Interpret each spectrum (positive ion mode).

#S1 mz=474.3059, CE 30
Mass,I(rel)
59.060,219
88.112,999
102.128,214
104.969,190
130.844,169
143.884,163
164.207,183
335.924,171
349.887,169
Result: Small ions: 102.128 C6H16N+, 88.112 C5H14N+, 59.060 C2H7N2+. Formula candidates: C24H44NO8+, score 0.17. The spectrum may be mixed. Retention time: 1192 s.

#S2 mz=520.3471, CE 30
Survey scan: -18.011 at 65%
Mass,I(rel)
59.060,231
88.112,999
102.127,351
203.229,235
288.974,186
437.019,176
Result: Small ions: 102.127 C6H16N+, 88.112 C5H14N+, 59.060 C2H7N2+. Retention time: 1214 s.

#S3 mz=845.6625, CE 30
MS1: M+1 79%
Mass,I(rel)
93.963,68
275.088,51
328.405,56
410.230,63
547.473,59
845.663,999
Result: Ion formula C53H90NaO6+; adduct and structure open. Another ion of the same compound would help confirm this. Retention time: 1204 s.

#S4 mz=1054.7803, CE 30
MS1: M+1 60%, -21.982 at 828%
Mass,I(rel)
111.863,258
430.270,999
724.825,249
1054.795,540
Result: [M+Na]+ of C61H110NO9P; a weak lead is CCC=CCC=CCC=CCC=CCC=CCCCC(=O)OCC(COP(=O)(O)OCCNC(=O)CCCCCCCCCCCCCCC)OC(=O)CCCCCCCCCCCCCCCCCCC or something close to it. Another ion of the same compound would help confirm this. Estimated probability 0.52. Retention time: 1173 s.

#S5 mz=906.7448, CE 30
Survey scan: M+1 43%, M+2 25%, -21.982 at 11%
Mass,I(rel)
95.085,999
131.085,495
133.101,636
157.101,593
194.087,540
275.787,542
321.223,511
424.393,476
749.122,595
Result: Tentative composition C58H98NO6+. The selected precursor is its M+2 isotope peak. Estimated probability 0.78. Retention time: 1207 s.

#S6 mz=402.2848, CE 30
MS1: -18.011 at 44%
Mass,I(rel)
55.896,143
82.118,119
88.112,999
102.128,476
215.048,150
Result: Tentative composition C21H40NO6+. Estimated probability 0.68. Retention time: 1213 s.
Peaks:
88.112: C5H14N+
102.128: C6H16N+

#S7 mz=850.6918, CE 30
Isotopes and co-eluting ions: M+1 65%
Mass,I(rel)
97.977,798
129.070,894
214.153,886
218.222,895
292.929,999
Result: Tentative composition C54H92NO6+. A better scan would help confirm this. Some main peaks are unassigned, so the spectrum may be mixed. Retention time: 1165 s.

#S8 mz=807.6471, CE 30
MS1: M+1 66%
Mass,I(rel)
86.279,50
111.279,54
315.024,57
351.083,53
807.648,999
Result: Ion formula C50H88NaO6+; adduct and structure open. Another ion of the same compound would help confirm this. Retention time: 1201 s.

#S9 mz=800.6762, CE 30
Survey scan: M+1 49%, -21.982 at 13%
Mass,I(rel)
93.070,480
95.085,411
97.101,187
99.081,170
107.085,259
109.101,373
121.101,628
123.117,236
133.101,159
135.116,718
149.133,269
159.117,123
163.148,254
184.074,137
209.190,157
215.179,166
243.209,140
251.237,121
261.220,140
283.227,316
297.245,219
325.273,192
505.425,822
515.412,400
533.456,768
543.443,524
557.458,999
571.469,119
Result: Ion formula C50H90NO6+; adduct and structure open. Likely class: Glycerolipids. Estimated probability 1.00. Retention time: 1178 s.
Peaks:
93.070: C7H9+
95.085: C7H11+
97.101: C7H13+
99.081: C6H11O+
107.085: C8H11+
109.101: C8H13+
121.101: C9H13+
123.117: C9H15+
133.101: C10H13+
135.116: C10H15+
149.133: C11H17+
159.117: C12H15+
163.148: C12H19+
184.074: C12H10NO+
209.190: C14H25O+
215.179: C16H23+
243.209: C18H27+
251.237: C17H31O+
261.220: C18H29O+
283.227: C17H31O3+
297.245: C21H31N+•
325.273: C20H37O3+
505.425: C32H57O4+
533.456: C34H61O4+

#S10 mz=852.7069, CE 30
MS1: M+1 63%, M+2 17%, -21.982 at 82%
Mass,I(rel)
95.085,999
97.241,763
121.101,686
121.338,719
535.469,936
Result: Tentative composition C54H94NO6+. Retention time: 1199 s.

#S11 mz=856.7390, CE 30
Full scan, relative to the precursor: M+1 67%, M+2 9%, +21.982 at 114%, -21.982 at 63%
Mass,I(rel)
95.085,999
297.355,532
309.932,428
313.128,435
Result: Tentative composition C54H98NO6+. Retention time: 1205 s.

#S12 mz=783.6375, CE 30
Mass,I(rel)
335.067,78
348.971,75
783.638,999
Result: Tentative composition C48H86NaO6+. The selected precursor is its M+2 isotope peak. Retention time: 1196 s.

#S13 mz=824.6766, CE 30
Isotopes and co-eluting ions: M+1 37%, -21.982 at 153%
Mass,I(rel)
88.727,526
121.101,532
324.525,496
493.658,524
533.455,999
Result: Ion formula C52H90NO6+; adduct and structure open. A better scan would help confirm this. Some main peaks are unassigned, so the spectrum may be mixed. Retention time: 1174 s.

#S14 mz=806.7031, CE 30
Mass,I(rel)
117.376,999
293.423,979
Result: Tentative composition C50H94NO6+. The selected precursor is its M+2 isotope peak. Retention time: 1204 s.

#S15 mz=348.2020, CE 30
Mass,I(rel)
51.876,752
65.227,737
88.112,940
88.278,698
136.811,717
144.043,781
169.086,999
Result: Tentative composition C16H30NO7+. Another ion of the same compound would help confirm this. Some main peaks are unassigned, so the spectrum may be mixed. The spectrum may be mixed. Retention time: 1169 s.

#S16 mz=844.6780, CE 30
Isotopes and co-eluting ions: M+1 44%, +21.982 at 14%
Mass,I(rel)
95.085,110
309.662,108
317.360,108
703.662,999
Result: Ion formula C48H95NO8P+; adduct and structure open. Retention time: 1174 s.

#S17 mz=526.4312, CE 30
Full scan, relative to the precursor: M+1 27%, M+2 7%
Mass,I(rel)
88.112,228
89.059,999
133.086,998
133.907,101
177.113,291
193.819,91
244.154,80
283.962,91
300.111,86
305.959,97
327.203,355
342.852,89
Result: Ion formula C27H60NO8+; adduct and structure open. A better scan would help confirm this. Estimated probability 0.92. Retention time: 1182 s.
Peaks:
244.154: C12H22NO4+

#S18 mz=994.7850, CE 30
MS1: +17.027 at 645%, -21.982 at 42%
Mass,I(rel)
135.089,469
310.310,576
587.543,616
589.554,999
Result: Tentative composition C65H104NO6+. Estimated probability 0.54. Retention time: 1191 s.
Peaks:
310.310: C20H40NO+
587.543: C42H69N+•
589.554: C39H73O3+

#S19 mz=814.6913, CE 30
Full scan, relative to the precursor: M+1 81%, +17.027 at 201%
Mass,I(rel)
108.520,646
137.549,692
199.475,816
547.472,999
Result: Tentative composition C51H92NO6+. A better scan would help confirm this. Some main peaks are unassigned, so the spectrum may be mixed. Retention time: 1210 s.

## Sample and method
Organism: Caenorhabditis elegans
Instrument: Thermo Orbitrap ID-X Tribrid
Time: day 1 adult
Method: positive mode lipidomics, C18
Genotype: osm-8(dr170) mutant
Material: whole worms (day 1 adults)
Medium: NGM plates with OP50, 51 mM NaCl
Sample: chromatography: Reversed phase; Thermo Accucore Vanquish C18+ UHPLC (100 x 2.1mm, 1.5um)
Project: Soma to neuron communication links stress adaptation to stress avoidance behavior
